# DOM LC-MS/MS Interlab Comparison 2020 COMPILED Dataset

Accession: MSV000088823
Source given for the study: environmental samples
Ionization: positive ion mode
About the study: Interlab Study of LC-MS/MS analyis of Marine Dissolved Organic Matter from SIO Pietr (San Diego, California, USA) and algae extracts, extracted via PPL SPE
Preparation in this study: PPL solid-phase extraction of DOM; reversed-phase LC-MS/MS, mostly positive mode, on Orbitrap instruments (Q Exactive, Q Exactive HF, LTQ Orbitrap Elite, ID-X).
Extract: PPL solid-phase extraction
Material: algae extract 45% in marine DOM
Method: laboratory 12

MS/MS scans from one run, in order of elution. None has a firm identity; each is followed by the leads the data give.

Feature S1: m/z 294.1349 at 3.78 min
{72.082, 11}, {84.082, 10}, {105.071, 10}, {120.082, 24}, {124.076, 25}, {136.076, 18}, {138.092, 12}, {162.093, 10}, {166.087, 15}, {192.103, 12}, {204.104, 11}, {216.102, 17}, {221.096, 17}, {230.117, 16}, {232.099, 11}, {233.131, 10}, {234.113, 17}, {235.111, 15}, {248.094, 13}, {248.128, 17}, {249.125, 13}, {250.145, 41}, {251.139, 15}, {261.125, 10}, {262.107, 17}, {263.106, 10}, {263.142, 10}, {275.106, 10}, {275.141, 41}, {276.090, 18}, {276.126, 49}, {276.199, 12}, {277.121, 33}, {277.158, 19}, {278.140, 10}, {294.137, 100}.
C15H20NO5+; most likely C15H19NO5 as [M+H]+. No structure assigned. Confidence 0.81.
Peak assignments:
  72.082 = C4H10N+
  84.082 = C5H10N+
  105.071 = C8H9+
  120.082 = C8H10N+
  124.076 = C7H10NO+
  136.076 = C8H10NO+
  138.092 = C8H12NO+
  162.093 = C10H12NO+
  166.087 = C9H12NO2+
  192.103 = C11H14NO2+
  204.104 = C12H14NO2+ (loss of C3H6O3)
  232.099 = C13H14NO3+ (loss of C2H6O2)
  234.113 = C13H16NO3+ (loss of C2H4O2)
  248.094 = C13H14NO4+ (loss of C2H6O)
  250.145 = C14H20NO3+ (loss of CO2)
  276.126 = C15H18NO4+ (loss of H2O)
  294.137 = C15H20NO5+ (precursor)

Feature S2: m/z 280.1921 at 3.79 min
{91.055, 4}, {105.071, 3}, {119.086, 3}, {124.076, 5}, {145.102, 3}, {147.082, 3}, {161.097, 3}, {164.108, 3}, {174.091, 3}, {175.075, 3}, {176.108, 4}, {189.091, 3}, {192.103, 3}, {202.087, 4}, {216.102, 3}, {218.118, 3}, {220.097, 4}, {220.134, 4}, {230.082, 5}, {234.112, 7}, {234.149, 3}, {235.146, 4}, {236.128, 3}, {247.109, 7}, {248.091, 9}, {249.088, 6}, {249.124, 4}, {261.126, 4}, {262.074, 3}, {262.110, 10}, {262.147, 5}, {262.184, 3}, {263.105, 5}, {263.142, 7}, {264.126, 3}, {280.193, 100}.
Best ion formula, uncertain: C16H26NO3+. A better scan would help confirm this.

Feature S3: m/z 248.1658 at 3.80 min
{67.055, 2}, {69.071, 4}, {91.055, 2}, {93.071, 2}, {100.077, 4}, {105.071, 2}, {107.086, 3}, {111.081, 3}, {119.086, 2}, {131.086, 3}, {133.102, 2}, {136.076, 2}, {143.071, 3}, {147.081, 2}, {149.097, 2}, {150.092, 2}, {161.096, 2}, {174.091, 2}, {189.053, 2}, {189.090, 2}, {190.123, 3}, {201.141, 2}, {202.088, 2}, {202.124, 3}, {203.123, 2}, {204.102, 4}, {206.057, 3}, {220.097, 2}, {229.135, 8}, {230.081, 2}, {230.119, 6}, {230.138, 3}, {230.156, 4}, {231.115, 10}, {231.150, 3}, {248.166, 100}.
Best ion formula, uncertain: C15H22NO2+.

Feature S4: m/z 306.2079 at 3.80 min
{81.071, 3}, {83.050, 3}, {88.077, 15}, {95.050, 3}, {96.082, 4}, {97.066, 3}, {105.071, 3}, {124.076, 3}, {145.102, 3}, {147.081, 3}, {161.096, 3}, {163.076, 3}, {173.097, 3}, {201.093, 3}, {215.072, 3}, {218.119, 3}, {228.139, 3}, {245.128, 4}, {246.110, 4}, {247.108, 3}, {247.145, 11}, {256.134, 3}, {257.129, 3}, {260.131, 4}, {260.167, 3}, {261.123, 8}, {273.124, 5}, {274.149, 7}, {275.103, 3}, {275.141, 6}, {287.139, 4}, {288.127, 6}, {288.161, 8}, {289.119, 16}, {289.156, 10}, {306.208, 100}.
Composition C18H28NO3+; not identified further. A better scan would help confirm this.

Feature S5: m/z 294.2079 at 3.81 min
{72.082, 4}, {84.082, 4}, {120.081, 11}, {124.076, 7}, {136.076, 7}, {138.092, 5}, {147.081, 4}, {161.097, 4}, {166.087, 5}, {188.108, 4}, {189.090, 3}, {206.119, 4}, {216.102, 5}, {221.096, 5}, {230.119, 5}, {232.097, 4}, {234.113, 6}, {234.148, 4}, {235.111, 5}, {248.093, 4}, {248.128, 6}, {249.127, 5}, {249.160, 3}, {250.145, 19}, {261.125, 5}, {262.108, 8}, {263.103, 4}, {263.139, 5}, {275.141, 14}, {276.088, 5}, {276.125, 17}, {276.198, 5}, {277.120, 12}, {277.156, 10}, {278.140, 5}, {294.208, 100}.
Losses from the precursor: H2O to 276.198. Small ions: 136.076 C8H10NO+, 124.076 C7H10NO+, 120.081 C8H10N+, 84.082 C5H10N+, 72.082 C4H10N+. Often a marker: 136.076 (tyrosine immonium), 120.081 (phenylalanine immonium), 84.082 (lysine or pipecolate immonium); isomers are possible.

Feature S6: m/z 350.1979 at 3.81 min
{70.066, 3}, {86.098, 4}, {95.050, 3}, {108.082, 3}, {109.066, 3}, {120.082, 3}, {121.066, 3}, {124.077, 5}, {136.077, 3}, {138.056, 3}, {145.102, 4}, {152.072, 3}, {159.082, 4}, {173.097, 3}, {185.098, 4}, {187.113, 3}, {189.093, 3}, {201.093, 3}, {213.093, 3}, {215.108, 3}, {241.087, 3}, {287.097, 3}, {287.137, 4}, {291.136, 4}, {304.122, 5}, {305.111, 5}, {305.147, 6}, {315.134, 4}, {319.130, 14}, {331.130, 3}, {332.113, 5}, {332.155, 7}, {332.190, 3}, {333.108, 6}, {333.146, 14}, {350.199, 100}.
Best ion formula, uncertain: C19H28NO5+. A better scan would help confirm this.

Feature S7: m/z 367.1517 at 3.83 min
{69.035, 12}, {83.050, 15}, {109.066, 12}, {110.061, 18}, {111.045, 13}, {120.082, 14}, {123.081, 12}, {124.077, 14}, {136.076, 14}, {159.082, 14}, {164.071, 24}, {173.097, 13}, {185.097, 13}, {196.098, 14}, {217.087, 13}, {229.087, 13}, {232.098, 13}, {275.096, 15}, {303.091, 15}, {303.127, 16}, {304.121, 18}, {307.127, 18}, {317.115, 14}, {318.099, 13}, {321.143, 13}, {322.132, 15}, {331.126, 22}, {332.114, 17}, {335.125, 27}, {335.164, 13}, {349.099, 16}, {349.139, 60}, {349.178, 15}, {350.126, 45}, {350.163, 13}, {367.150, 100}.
Losses from the precursor: NH3 to 350.126, CH4O to 335.125, H2O + NH3 to 332.114, C8H13NO5 to 164.071. Small ions: 136.076 C8H10NO+, 124.077 C7H10NO+, 120.082 C8H10N+, 111.045 C6H7O2+, 110.061 C6H8NO+, 109.066 C7H9O+, 83.050 C5H7O+, 69.035 C4H5O+. Often a marker: 136.076 (tyrosine immonium), 120.082 (phenylalanine immonium); isomers are possible.

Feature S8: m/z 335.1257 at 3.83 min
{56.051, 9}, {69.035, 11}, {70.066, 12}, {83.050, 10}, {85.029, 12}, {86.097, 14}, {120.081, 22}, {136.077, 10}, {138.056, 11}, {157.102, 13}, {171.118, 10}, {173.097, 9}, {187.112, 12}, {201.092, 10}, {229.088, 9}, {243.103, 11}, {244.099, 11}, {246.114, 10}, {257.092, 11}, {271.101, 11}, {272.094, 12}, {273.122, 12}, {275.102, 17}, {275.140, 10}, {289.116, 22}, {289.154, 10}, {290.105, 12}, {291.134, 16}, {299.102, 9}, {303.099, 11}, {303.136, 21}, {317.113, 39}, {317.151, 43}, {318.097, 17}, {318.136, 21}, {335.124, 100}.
Composition C16H19N2O6+; not identified further. Confidence 0.96.
Peak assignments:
  56.051 = C3H6N+
  69.035 = C4H5O+
  70.066 = C4H8N+
  83.050 = C5H7O+
  85.029 = C4H5O2+
  86.097 = C5H12N+
  120.081 = C8H10N+
  136.077 = C8H10NO+
  138.056 = C7H8NO2+
  157.102 = C12H13+
  171.118 = C13H15+
  173.097 = C12H13O+
  187.112 = C13H15O+
  201.092 = C13H13O2+
  229.088 = C14H13O3+
  243.103 = C15H15O3+ (loss of CH4N2O3)
  244.099 = C14H14NO3+ (loss of C2H5NO3)
  246.114 = C14H16NO3+ (loss of C2H3NO3)
  257.092 = C11H15NO6+•
  272.094 = C15H14NO4+ (loss of CH5NO2)
  290.105 = C15H16NO5+ (loss of CH3NO)
  291.134 = C15H19N2O4+ (loss of CO2)
  303.099 = C15H15N2O5+ (loss of CH4O)
  335.124 = C16H19N2O6+ (precursor)

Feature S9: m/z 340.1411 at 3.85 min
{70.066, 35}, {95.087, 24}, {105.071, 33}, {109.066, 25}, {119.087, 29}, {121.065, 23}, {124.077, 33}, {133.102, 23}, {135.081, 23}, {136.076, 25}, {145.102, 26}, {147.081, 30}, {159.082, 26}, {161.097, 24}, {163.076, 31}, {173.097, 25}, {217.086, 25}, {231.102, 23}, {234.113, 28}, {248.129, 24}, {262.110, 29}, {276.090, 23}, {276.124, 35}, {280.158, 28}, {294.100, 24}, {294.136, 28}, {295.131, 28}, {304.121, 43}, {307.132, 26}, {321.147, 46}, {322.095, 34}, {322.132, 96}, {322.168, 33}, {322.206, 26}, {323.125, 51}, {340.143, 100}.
Best ion formula, uncertain: C16H22NO7+. Confidence 0.79.
Peak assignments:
  70.066 = C4H8N+
  95.087 = C7H11+
  105.071 = C8H9+
  109.066 = C7H9O+
  119.087 = C9H11+
  121.065 = C8H9O+
  124.077 = C7H10NO+
  136.076 = C8H10NO+
  145.102 = C11H13+
  147.081 = C10H11O+
  159.082 = C11H11O+
  161.097 = C11H13O+
  163.076 = C10H11O2+
  173.097 = C12H13O+
  234.113 = C13H16NO3+
  248.129 = C14H18NO3+ (loss of C2H4O4)
  262.110 = C14H16NO4+ (loss of C2H6O3)
  276.124 = C15H18NO4+ (loss of CH2O2 + H2O)
  294.100 = C14H16NO6+ (loss of C2H6O)
  294.136 = C15H20NO5+ (loss of CH2O2)
  304.121 = C16H18NO5+ (loss of 2 H2O)
  340.143 = C16H22NO7+ (precursor)

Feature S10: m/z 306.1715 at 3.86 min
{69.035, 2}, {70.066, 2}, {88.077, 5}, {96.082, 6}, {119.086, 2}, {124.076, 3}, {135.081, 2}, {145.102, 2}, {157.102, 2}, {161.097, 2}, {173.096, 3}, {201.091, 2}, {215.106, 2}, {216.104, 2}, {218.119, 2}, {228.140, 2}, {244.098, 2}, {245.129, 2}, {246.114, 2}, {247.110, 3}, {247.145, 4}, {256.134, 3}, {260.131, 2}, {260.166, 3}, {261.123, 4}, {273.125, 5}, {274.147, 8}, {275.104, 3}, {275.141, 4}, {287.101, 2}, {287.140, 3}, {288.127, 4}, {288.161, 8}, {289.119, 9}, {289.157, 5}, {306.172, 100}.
Composition C17H24NO4+; not identified further. Confidence 0.90.
Peak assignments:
  69.035 = C4H5O+
  70.066 = C4H8N+
  88.077 = C4H10NO+
  96.082 = C6H10N+
  119.086 = C9H11+
  124.076 = C7H10NO+
  145.102 = C11H13+
  157.102 = C12H13+
  161.097 = C11H13O+
  173.096 = C12H13O+
  216.104 = C13H14NO2+ (loss of C4H10O2)
  218.119 = C13H16NO2+ (loss of C4H8O2)
  228.140 = C15H18NO+ (loss of C2H6O3)
  244.098 = C14H14NO3+ (loss of C3H10O)
  246.114 = C14H16NO3+ (loss of C3H8O)
  256.134 = C16H18NO2+ (loss of CH6O2)
  260.166 = C16H22NO2+ (loss of CH2O2)
  274.147 = C16H20NO3+ (loss of CH4O)
  288.161 = C17H22NO3+ (loss of H2O)
  306.172 = C17H24NO4+ (precursor)

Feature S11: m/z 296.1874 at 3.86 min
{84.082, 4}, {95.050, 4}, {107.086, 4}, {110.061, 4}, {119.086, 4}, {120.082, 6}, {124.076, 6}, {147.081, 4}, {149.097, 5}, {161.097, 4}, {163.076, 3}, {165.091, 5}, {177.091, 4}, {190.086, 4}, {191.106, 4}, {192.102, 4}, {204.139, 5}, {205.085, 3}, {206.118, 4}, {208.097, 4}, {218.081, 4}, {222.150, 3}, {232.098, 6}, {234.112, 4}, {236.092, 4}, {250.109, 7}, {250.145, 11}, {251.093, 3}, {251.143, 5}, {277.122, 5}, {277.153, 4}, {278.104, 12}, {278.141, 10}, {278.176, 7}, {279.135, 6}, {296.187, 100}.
Best ion formula, uncertain: C16H26NO4+. Confidence 0.80.
Peak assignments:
  84.082 = C5H10N+
  95.050 = C6H7O+
  107.086 = C8H11+
  110.061 = C6H8NO+
  119.086 = C9H11+
  120.082 = C8H10N+
  124.076 = C7H10NO+
  147.081 = C10H11O+
  149.097 = C10H13O+
  161.097 = C11H13O+
  163.076 = C10H11O2+
  165.091 = C10H13O2+
  192.102 = C11H14NO2+
  204.139 = C13H18NO+ (loss of C3H8O3)
  206.118 = C12H16NO2+ (loss of C4H10O2)
  208.097 = C11H14NO3+ (loss of C5H12O)
  222.150 = C13H20NO2+ (loss of C3H6O2)
  250.145 = C14H20NO3+ (loss of C2H6O)
  278.176 = C16H24NO3+ (loss of H2O)
  296.187 = C16H26NO4+ (precursor)

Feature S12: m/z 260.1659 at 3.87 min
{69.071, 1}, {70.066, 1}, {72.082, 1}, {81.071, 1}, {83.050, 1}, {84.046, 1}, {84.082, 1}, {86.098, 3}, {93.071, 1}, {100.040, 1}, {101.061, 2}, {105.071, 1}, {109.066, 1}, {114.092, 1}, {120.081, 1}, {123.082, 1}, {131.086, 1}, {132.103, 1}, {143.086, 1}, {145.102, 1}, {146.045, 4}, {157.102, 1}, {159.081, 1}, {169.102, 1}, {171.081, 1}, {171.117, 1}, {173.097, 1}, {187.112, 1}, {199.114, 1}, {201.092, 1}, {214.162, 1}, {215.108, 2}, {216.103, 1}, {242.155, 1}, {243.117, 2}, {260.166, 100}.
Composition C16H22NO2+; not identified further. Confidence 1.00.
Peak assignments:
  69.071 = C5H9+
  70.066 = C4H8N+
  72.082 = C4H10N+
  81.071 = C6H9+
  83.050 = C5H7O+
  84.046 = C4H6NO+
  84.082 = C5H10N+
  86.098 = C5H12N+
  93.071 = C7H9+
  100.040 = C4H6NO2+
  101.061 = C5H9O2+
  105.071 = C8H9+
  109.066 = C7H9O+
  114.092 = C6H12NO+
  120.081 = C8H10N+
  131.086 = C10H11+
  132.103 = C6H14NO2+
  143.086 = C11H11+
  145.102 = C11H13+
  157.102 = C12H13+
  159.081 = C11H11O+
  169.102 = C13H13+ (loss of C3H9NO2)
  171.081 = C12H11O+ (loss of C4H11NO)
  171.117 = C13H15+ (loss of C3H7NO2)
  173.097 = C12H13O+ (loss of C4H9NO)
  187.112 = C13H15O+ (loss of C3H7NO)
  199.114 = C14H15O+ (loss of C2H7NO)
  201.092 = C13H13O2+ (loss of C3H9N)
  215.108 = C14H15O2+ (loss of C2H7N)
  216.103 = C13H14NO2+ (loss of C3H8)
  242.155 = C16H20NO+ (loss of H2O)
  260.166 = C16H22NO2+ (precursor)

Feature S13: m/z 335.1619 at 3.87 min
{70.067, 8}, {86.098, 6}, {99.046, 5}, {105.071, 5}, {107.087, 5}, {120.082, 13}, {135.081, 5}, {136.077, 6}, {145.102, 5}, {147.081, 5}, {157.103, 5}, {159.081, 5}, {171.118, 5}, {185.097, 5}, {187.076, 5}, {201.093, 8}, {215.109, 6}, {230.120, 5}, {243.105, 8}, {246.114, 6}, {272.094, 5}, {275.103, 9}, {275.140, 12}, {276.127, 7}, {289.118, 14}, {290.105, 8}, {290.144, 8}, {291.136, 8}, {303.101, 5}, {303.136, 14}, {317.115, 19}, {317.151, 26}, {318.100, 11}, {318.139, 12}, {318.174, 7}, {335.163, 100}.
Best ion formula, uncertain: C17H23N2O5+. Confidence 0.75.
Peak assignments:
  70.067 = C4H8N+
  86.098 = C5H12N+
  99.046 = C5H7O2+
  105.071 = C8H9+
  107.087 = C8H11+
  120.082 = C8H10N+
  136.077 = C8H10NO+
  145.102 = C11H13+
  147.081 = C10H11O+
  157.103 = C12H13+
  159.081 = C11H11O+
  171.118 = C13H15+
  185.097 = C13H13O+
  187.076 = C12H11O2+
  215.109 = C14H15O2+
  230.120 = C14H16NO2+
  246.114 = C14H16NO3+ (loss of C3H7NO2)
  272.094 = C15H14NO4+ (loss of C2H9NO)
  275.140 = C15H19N2O3+ (loss of C2H4O2)
  290.105 = C15H16NO5+ (loss of C2H7N)
  291.136 = C15H19N2O4+ (loss of C2H4O)
  303.136 = C16H19N2O4+ (loss of CH4O)
  317.151 = C17H21N2O4+ (loss of H2O)
  335.163 = C17H23N2O5+ (precursor)

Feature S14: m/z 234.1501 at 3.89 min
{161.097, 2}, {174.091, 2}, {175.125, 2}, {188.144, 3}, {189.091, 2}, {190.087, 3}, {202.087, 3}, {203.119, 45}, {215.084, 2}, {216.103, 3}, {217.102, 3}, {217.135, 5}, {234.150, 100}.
Best ion formula, uncertain: C14H20NO2+. A better scan would help confirm this.

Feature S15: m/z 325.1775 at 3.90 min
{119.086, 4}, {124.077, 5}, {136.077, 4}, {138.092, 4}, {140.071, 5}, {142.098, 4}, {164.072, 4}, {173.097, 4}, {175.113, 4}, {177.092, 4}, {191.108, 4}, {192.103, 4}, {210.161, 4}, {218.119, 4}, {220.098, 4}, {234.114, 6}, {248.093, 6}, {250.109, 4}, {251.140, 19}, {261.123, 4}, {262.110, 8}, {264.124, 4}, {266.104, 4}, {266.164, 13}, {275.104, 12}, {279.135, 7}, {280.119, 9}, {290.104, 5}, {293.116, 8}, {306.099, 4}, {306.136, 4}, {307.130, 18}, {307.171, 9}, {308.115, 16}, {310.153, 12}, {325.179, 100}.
Best ion formula, uncertain: C16H25N2O5+. Confidence 0.69.
Peak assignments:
  119.086 = C9H11+
  124.077 = C7H10NO+
  136.077 = C8H10NO+
  138.092 = C8H12NO+
  140.071 = C7H10NO2+
  164.072 = C9H10NO2+
  173.097 = C12H13O+
  175.113 = C12H15O+
  177.092 = C11H13O2+
  191.108 = C12H15O2+
  192.103 = C11H14NO2+
  218.119 = C13H16NO2+
  220.098 = C12H14NO3+
  234.114 = C13H16NO3+ (loss of C3H9NO2)
  248.093 = C13H14NO4+ (loss of C3H11NO)
  250.109 = C13H16NO4+ (loss of C3H9NO)
  251.140 = C13H19N2O3+ (loss of C3H6O2)
  262.110 = C14H16NO4+ (loss of C2H9NO)
  264.124 = C14H18NO4+ (loss of C2H7NO)
  266.104 = C13H16NO5+ (loss of C3H9N)
  266.164 = C14H22N2O3+•
  279.135 = C14H19N2O4+ (loss of C2H6O)
  280.119 = C14H18NO5+ (loss of C2H7N)
  310.153 = C15H22N2O5+•
  325.179 = C16H25N2O5+ (precursor)

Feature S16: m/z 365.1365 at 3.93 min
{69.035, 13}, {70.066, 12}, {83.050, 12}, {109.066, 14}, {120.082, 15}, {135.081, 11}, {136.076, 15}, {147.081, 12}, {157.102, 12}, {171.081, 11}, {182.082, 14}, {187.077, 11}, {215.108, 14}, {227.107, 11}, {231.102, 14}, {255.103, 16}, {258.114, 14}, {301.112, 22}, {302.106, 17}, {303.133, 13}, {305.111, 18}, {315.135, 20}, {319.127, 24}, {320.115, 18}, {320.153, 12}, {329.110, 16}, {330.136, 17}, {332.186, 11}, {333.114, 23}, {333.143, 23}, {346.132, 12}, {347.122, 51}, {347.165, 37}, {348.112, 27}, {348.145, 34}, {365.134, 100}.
Losses from the precursor: CH3NO to 320.115. Small ions: 157.102 C12H13+, 120.082 C8H10N+, 109.066 C7H9O+, 83.050 C5H7O+, 70.066 C4H8N+, 69.035 C4H5O+. Often a marker: 120.082 (phenylalanine immonium), 70.066 (proline immonium); isomers are possible.
